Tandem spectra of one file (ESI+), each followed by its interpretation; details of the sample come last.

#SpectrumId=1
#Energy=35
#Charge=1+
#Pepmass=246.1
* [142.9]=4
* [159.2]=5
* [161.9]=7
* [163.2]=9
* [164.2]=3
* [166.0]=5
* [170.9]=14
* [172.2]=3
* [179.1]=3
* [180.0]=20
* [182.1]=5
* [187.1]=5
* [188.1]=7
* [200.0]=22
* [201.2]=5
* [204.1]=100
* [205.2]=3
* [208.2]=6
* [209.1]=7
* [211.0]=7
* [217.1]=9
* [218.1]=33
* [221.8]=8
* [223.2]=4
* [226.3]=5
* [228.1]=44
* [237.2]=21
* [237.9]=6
Tentative composition C13H16N3O2+. A better scan would help confirm this. Retention time: 16.5 min.

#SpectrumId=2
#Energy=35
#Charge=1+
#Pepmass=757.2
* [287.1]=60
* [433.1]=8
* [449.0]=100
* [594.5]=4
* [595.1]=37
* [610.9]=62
The ion is C33H41O20+. A better scan would help confirm this. Confidence 0.90. Retention time: 17.2 min.

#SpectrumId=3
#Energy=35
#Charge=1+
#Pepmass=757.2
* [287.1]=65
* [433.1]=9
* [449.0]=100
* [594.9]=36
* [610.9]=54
Tentative composition C33H41O20+. A better scan would help confirm this. Retention time: 17.2 min.

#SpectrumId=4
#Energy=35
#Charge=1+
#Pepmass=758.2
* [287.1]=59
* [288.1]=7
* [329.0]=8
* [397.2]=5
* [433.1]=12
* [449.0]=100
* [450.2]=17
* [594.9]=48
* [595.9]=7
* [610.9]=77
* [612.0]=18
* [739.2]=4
Tentative composition C33H41O20+. The selected precursor is its M+1 isotope peak. Confidence 0.86. Retention time: 17.2 min.

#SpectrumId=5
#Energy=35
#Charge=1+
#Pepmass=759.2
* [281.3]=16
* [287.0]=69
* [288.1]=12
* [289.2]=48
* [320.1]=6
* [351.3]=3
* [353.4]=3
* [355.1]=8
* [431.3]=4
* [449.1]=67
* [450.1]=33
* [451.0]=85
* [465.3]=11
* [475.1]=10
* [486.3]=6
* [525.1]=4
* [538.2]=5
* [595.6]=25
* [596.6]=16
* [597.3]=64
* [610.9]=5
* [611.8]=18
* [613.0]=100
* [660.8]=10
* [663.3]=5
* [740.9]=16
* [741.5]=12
Tentative composition C33H41O20+. The selected precursor is its M+2 isotope peak. Retention time: 17.2 min.

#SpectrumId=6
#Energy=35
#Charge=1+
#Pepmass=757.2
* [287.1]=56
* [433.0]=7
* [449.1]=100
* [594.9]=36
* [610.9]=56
The ion is C33H41O20+. A better scan would help confirm this. Confidence 0.90. Retention time: 17.2 min.

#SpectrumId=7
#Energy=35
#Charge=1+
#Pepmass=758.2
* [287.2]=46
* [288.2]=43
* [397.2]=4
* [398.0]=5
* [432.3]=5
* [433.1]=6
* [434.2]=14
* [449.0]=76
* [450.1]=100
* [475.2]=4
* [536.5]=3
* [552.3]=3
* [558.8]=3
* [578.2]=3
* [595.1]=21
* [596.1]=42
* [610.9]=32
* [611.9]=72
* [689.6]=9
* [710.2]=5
Tentative composition C33H41O20+. The selected precursor is its M+1 isotope peak. Confidence 0.83. Retention time: 17.2 min.

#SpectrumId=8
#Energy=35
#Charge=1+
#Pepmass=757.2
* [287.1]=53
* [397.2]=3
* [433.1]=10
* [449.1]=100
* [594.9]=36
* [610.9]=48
The ion is C33H41O20+. A better scan would help confirm this. Retention time: 17.3 min.

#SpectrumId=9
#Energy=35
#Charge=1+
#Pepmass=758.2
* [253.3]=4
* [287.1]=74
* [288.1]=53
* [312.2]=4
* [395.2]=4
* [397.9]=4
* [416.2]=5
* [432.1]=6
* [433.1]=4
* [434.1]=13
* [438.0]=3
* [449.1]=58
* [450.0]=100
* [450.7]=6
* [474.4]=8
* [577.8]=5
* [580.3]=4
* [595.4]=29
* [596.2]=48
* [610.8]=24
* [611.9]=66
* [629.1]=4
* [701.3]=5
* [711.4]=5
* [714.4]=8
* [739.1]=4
Tentative composition C33H41O20+. The selected precursor is its M+1 isotope peak. Retention time: 17.3 min.

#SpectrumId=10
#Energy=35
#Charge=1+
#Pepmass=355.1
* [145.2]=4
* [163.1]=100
The ion is C16H19O9+. A better scan would help confirm this. Retention time: 17.8 min.

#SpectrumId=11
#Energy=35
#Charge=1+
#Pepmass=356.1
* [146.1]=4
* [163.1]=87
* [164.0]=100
Tentative composition C16H19O9+. The selected precursor is its M+1 isotope peak. Retention time: 17.8 min.

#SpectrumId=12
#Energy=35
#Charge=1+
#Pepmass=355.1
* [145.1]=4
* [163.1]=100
The ion is C16H19O9+. A better scan would help confirm this. Retention time: 17.8 min.

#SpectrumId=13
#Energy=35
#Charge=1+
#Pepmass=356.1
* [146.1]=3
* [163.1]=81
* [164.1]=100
Tentative composition C16H19O9+. The selected precursor is its M+1 isotope peak. Retention time: 17.8 min.

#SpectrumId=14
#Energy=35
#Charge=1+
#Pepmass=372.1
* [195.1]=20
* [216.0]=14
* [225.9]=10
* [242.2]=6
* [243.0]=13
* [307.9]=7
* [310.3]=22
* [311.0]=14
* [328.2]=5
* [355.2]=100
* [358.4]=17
The ion is C16H22NO9+. Another ion of the same compound would help confirm this. Retention time: 17.8 min.

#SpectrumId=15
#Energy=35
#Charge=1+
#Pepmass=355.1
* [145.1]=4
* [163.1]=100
[M+H]+ of C16H18O9; probably Chlorogenic Acid, O=C(C=Cc1ccc(O)c(O)c1)OC1CC(O)(C(=O)O)CC(O)C1O or a near isomer. A better scan would help confirm this. Confidence 0.81. Retention time: 17.9 min.
Chance of each structure for C16H18O9 [M+H]+: Chlorogenic Acid, O=C(C=Cc1ccc(O)c(O)c1)OC1CC(O)(C(=O)O)CC(O)C1O: 43%; Cryptochlorogenic acid, O=C(C=Cc1ccc(O)c(O)c1)OC1C(O)CC(O)(C(=O)O)CC1O: 10%; 1-Caffeoylquinic acid, O=C(C=Cc1ccc(O)c(O)c1)OC1(C(=O)O)CC(O)C(O)C(O)C1: 8%; O=C(C=Cc1ccc(O)c(O)c1)OC1CC(O)C(C(=O)O)C(O)C1O: 3%; O=C(C=Cc1ccc(O)c(O)c1)OC(=O)C1(O)CC(O)C(O)C(O)C1: 3%; not listed: 33%

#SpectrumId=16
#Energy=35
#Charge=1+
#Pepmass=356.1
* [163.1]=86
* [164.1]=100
Tentative composition C16H19O9+. The selected precursor is its M+1 isotope peak. Retention time: 17.9 min.

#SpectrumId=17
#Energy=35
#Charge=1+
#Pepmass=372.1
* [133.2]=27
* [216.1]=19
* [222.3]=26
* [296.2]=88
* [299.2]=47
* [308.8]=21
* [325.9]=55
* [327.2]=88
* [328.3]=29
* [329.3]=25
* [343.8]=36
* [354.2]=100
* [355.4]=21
The ion is C16H22NO9+. Another ion of the same compound would help confirm this. Retention time: 17.9 min.

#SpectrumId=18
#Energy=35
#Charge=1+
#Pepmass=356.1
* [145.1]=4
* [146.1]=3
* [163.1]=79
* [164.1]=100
Tentatively Chlorogenic Acid, O=C(C=Cc1ccc(O)c(O)c1)OC1CC(O)(C(=O)O)CC(O)C1O or a related isomer (C16H18O9, [M+H]+). The selected precursor is its M+1 isotope peak. Confidence 0.67. Retention time: 17.9 min.

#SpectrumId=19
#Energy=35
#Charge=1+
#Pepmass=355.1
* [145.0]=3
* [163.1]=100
The ion is C16H19O9+. A better scan would help confirm this. Retention time: 17.9 min.

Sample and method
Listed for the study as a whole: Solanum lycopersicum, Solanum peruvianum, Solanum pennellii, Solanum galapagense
Acquired on: LTQ-FT (Thermo Fisher Scientific)
Run details: tissue: fruit; cultivar: LA1589; organism: Solanum pimpinellifolium
Study: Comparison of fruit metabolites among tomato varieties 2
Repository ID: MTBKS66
